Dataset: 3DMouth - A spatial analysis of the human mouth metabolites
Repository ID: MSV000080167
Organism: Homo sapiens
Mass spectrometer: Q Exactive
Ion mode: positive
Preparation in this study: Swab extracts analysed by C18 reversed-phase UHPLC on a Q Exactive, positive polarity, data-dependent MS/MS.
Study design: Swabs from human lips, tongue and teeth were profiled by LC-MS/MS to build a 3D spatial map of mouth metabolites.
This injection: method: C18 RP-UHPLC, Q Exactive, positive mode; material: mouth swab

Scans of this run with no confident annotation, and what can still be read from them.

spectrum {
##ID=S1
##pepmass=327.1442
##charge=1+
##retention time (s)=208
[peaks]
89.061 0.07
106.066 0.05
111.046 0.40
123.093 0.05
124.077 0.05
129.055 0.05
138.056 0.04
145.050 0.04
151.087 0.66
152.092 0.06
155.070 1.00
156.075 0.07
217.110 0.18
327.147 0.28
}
Ion formula probably C14H24NaO7+. This ion alone may not settle the call. Confidence 0.73.

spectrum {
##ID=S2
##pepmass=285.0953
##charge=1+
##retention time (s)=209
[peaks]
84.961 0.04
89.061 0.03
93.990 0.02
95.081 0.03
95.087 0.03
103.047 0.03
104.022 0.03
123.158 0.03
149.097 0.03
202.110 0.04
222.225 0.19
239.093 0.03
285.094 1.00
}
Ion formula probably C11H18NaO7+. This ion alone may not settle the call.

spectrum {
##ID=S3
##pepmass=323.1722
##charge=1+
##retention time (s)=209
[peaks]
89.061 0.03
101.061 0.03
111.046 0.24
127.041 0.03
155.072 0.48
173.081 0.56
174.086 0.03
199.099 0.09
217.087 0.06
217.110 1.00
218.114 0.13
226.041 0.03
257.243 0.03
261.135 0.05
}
The ion is C14H27O8+. Class: Fatty Acyls. Confidence 0.98.
